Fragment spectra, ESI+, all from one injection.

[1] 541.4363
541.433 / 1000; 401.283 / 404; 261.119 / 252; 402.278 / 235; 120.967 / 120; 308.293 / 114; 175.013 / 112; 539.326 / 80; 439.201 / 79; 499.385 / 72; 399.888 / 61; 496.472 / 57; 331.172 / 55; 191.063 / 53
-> Tentative composition C30H63NaO4P+. Another ion of the same compound would help confirm this. Elutes at 611 s.

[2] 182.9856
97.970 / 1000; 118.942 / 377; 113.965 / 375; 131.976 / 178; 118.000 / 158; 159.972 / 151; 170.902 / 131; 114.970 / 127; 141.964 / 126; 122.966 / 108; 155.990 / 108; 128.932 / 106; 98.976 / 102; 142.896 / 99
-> Likely inorganic or metal-containing ion. This scan alone may not settle the call. Elutes at 767 s.

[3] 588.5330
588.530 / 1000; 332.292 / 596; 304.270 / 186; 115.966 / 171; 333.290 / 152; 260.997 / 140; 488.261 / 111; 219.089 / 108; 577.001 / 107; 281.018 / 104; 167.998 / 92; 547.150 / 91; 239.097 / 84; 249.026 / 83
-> Tentative composition C36H71NNaO3+. Another ion of the same compound would help confirm this. Elutes at 712 s.

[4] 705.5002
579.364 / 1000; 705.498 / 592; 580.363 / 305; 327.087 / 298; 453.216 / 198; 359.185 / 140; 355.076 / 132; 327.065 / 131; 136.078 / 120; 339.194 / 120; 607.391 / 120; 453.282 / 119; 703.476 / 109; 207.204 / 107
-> Tentative composition C45H70O4P+. This scan alone may not settle the call. Elutes at 717 s.

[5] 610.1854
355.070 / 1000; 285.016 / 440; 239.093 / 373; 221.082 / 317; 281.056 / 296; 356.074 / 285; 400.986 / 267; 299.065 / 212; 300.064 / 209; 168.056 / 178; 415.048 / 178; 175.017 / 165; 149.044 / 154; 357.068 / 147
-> Likely siloxane background ion. This scan alone may not settle the call. Elutes at 611 s.

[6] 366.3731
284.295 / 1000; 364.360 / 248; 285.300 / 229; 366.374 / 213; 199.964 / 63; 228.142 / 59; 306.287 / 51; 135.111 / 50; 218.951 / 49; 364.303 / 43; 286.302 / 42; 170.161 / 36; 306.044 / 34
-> [M+H]+ of C24H47NO; a weak lead is N-cyclohexyloctadecanamide, CCCCCCCCCCCCCCCCCC(=O)NC1CCCCC1 or something close to it. Elutes at 595 s.
Structure candidates for C24H47NO [M+H]+, most likely first: 0.63 N-cyclohexyloctadecanamide, CCCCCCCCCCCCCCCCCC(=O)NC1CCCCC1 | 0.37 not listed
Peaks: m/z 366.374 precursor | m/z 284.295 C18H38NO+ (loss of C6H10)

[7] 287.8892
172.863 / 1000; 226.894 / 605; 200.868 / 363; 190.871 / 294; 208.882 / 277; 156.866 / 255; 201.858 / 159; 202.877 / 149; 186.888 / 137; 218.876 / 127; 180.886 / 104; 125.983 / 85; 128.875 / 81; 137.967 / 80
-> Tentative composition C4H5Cl2KNO5S+. This scan alone may not settle the call. Much of the strong signal is not assigned to this ion. Elutes at 752 s.

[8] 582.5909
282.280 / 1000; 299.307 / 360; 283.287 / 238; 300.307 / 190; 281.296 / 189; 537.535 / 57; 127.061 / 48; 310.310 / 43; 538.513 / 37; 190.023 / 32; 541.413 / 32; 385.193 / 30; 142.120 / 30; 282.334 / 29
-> [M+NH4]+ of C36H72N2O2; a weak lead is N-[2-(hexadecanoylamino)ethyl]octadecanamide, CCCCCCCCCCCCCCCCCC(=O)NCCNC(=O)CCCCCCCCCCCCCCC or something close to it. Elutes at 627 s.
Structure candidates for C36H72N2O2 [M+NH4]+, most likely first: 0.55 N-[2-(hexadecanoylamino)ethyl]octadecanamide, CCCCCCCCCCCCCCCCCC(=O)NCCNC(=O)CCCCCCCCCCCCCCC | 0.45 not listed
Peaks: m/z 537.535 C34H69N2O2+ (loss of C2H7N) | m/z 310.310 C20H40NO+ | m/z 299.307 C18H39N2O+ | m/z 282.280 C18H36NO+ | m/z 281.296 C18H37N2+

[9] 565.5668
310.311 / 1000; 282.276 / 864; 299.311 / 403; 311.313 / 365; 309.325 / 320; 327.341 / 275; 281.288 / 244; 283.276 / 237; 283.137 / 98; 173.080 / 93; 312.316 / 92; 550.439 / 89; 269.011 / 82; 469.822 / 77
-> Tentative composition C36H73N2O2+. Much of the strong signal is not assigned to this ion. Elutes at 686 s.

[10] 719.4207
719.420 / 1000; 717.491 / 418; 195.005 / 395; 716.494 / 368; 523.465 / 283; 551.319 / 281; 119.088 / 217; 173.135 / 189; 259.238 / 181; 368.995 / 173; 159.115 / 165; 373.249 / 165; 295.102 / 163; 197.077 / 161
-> No formula scored well. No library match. Elutes at 631 s.

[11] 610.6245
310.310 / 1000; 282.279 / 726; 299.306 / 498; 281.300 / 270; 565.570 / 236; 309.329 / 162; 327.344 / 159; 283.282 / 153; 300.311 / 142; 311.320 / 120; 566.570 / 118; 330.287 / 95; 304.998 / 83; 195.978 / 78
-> Precursor loses C2H7N to 565.570. Tentative formulas, best first: C38H80N3O2+, score 0.36. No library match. Elutes at 690 s.

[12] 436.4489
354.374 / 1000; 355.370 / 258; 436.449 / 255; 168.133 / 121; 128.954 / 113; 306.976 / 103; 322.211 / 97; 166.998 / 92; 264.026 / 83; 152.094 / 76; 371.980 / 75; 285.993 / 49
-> Tentative composition C29H58NO+. This scan alone may not settle the call. Elutes at 615 s.
Peaks: m/z 436.449 precursor | m/z 354.374 C23H48NO+ (loss of C6H10)

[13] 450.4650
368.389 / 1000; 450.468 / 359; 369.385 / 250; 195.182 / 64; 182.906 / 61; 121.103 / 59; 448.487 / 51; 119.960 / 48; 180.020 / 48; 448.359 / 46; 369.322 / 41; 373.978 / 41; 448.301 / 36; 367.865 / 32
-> Likely formula C30H59NO ([M+H]+, ion C30H60NO+). Likely class: Fatty Acyls. This scan alone may not settle the call. Elutes at 636 s.
Structure candidates for C30H59NO [M+H]+, most likely first: 0.18 CCCCCCCCCCCCCCCCCCCCCCCC(=O)NC1CCCCC1 (in silico) | 0.82 not listed
Peaks: m/z 450.468 precursor | m/z 368.389 C24H50NO+ (loss of C6H10)

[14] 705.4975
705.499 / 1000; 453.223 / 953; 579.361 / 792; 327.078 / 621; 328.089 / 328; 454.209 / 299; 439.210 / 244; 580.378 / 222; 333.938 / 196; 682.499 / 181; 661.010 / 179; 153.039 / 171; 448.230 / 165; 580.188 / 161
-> Tentative composition C45H70O4P+. This scan alone may not settle the call. Elutes at 721 s.

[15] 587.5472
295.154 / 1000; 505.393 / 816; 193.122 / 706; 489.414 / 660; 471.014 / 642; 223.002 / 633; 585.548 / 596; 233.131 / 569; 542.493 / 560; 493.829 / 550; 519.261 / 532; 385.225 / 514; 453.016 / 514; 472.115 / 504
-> Tentative composition C36H72N2NaO2+. Another ion of the same compound would help confirm this. Elutes at 684 s.

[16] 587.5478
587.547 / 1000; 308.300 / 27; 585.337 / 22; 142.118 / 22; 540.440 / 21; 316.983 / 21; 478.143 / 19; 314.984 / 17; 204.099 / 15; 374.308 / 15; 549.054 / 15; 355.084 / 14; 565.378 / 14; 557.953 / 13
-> Tentative composition C36H72N2NaO2+. Another ion of the same compound would help confirm this. Elutes at 686 s.

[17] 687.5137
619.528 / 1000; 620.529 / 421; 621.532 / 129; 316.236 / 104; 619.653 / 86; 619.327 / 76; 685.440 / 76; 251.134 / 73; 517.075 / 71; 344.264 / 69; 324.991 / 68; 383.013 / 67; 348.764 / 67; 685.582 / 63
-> Likely inorganic or metal-containing ion. This scan alone may not settle the call. Elutes at 704 s.

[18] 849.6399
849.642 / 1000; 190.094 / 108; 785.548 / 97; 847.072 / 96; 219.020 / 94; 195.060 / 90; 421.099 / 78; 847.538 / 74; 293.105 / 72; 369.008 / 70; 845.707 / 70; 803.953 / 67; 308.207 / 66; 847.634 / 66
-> Tentative composition C48H90NaO10+. Another ion of the same compound would help confirm this. Elutes at 641 s.

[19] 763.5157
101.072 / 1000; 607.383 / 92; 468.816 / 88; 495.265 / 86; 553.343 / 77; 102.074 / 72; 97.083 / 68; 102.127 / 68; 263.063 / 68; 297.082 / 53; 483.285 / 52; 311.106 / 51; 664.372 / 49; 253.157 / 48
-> Small ions: 102.127 C6H16N+, 101.072 C4H9N2O+. No formula scored well. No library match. Elutes at 622 s.

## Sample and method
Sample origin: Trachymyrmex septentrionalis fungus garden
Mass spectrometer: maXis
Preparation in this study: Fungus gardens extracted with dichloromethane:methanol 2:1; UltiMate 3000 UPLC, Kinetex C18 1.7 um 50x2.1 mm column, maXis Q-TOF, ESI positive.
Material: fungus garden
Extract: dichloromethane-methanol 2:1
Latitude and longitude as deposited: 34.58 N, 78.45 W
Method: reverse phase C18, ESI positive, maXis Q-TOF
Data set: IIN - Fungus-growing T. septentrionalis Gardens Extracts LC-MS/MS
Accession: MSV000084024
